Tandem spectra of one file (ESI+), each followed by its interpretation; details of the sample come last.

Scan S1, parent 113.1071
Vs [above 50% of base peak]: m/z 113.1072 [C6H13N2+ precursor]
M [5-20%]: m/z 40.0291 96.0810 [C6H10N+ loss of NH3]
ID: C6H13N2+; most likely C6H12N2 as [M+H]+. No structure assigned. A better scan would help confirm this. Estimated probability 0.77. RT 5.3 min. CE 50.

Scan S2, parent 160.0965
Vs [above 50% of base peak]: m/z 55.0542 [C4H7+] 60.0808 [C3H10N+] 101.0599 [C5H9O2+ loss of C2H5NO] 160.0971 [C7H14NO3+ precursor]
ID: [M+H]+ of C7H13NO3; best candidate, uncertain: C2:0 N-Acyl 5-aminovaleric acid, CC(=O)NCCCCC(=O)O. Estimated probability 0.54. The spectrum may be mixed. RT 5.3 min. CE 50.
Chance of each structure for C7H13NO3 [M+H]+: C2:0 N-Acyl 5-aminovaleric acid, CC(=O)NCCCCC(=O)O (54%); something else (46%)

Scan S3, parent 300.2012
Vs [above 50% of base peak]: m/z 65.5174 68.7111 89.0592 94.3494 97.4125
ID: Tentative composition C12H30NO7+. This ion alone may not settle the call. Some main peaks are unassigned, so the spectrum may be mixed. RT 5.3 min. CE 50.

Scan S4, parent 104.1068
Vs [above 50% of base peak]: m/z 104.1068 [C5H14NO+ precursor]
S [20-50%]: m/z 60.0808 [C3H10N+ protonated trimethylamine]
M [5-20%]: m/z 58.0652 [C3H8N+ dimethyliminium] 96.5318
ID: Best structure, with high confidence: Choline, C[N+](C)(C)CCO (C5H14NO, [M]+). Estimated probability 0.93. RT 5.3 min. CE 50.
Chance of each structure for C5H14NO [M]+: Choline, C[N+](C)(C)CCO (93%); something else (7%)

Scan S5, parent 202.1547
Vs [above 50% of base peak]: m/z 58.0651 [C3H8N+] 144.1019 [C7H14NO2+ loss of C2H6N2] 184.1340
S [20-50%]: m/z 58.9190 84.0808 [C5H10N+] 128.1067 [C7H14NO+ loss of C2H6N2O]
ID: Tentative composition C9H20N3O2+. Estimated probability 0.77. The spectrum may be mixed. RT 5.3 min. CE 50.

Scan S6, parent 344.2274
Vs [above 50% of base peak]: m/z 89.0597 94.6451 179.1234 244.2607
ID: Likely heptaethylene glycol, OCCOCCOCCOCCOCCOCCOCCO (C14H30O8, [M+NH4]+). Some main peaks are unassigned, so the spectrum may be mixed. RT 5.3 min. CE 50.

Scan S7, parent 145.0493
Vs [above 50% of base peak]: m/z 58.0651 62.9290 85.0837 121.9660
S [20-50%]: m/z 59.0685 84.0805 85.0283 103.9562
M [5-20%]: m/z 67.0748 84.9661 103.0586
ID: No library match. No confident formula. Precursor loses C2H4O2 to 85.0283. The spectrum may be mixed. RT 5.3 min. CE 50.

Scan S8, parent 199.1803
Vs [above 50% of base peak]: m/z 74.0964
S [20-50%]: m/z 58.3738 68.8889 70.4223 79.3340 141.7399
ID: The ion is C11H23N2O+. A better scan would help confirm this. Some main peaks are unassigned, so the spectrum may be mixed. RT 5.3 min. CE 50.

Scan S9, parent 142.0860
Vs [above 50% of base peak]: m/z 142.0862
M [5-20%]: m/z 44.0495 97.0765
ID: The ion is C7H12NO2+. A better scan would help confirm this. RT 5.4 min. CE 50.

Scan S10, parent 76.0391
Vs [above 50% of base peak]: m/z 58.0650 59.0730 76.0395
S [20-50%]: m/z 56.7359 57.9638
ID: Tentative composition C2H6NO2+. RT 5.4 min. CE 50.

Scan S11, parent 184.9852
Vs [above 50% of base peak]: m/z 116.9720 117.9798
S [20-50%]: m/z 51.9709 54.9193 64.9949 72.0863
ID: Reads as inorganic or metal-containing ion. Estimated probability 0.65. RT 5.4 min. CE 50.

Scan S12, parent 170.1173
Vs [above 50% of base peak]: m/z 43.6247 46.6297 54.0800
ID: Tentative composition C9H16NO2+. A better scan would help confirm this. Some main peaks are unassigned, so the spectrum may be mixed. RT 5.4 min. CE 50.

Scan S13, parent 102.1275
Vs [above 50% of base peak]: m/z 102.1276 [C6H16N+ precursor]
M [5-20%]: m/z 48.9172 58.0652 [C3H8N+ loss of C3H8] 74.0965 [C4H12N+ loss of C2H4]
ID: C6H16N+; most likely C6H15N as [M+H]+. No structure assigned. Estimated probability 0.84. RT 5.4 min. CE 50.
Chance of each structure for C6H15N [M+H]+: Triethylamine, CCN(CC)CC (41%); hexylamine, CCCCCCN (23%); 1,3-Dimethylbutylamine, CC(C)CC(C)N (5%); something else (31%)

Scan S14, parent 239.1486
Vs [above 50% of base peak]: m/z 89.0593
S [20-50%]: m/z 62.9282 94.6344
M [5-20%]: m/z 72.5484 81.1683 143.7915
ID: The ion is C10H23O6+. A better scan would help confirm this. Some main peaks are unassigned, so the spectrum may be mixed. RT 5.4 min. CE 50.

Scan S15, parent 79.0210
Vs [above 50% of base peak]: m/z 79.0211 [C2H7OS+ precursor]
S [20-50%]: m/z 63.9977
M [5-20%]: m/z 61.0105 [C2H5S+ loss of H2O]
W [below 5%]: m/z 43.6859 51.9125 59.8921 72.5231
ID: [M+H]+ of C2H6OS; probably Dimethyl sulfoxide, C[S+](C)[O-] or a near isomer. Estimated probability 0.80. RT 5.4 min. CE 50.
Chance of each structure for C2H6OS [M+H]+: Dimethyl sulfoxide, C[S+](C)[O-] (38%); 2-Mercaptoethanol, OCCS (11%); 1-sulfanylethanol, CC(O)S (4%); something else (47%)

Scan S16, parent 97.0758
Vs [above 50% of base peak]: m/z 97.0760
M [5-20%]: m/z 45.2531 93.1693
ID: The ion is C5H9N2+. A better scan would help confirm this. RT 5.4 min. CE 50.

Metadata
Sample origin: Homo sapiens (uninfected)
MS platform: Thermo Orbitrap Exploris 240
This injection: dose: 41 µM; material: red blood cells; time: 8 h; health: uninfected; chromatography: HILIC; Atlantis Premier BEH Z-HILIC (100 x 2.1mm, 1.7um)
Title: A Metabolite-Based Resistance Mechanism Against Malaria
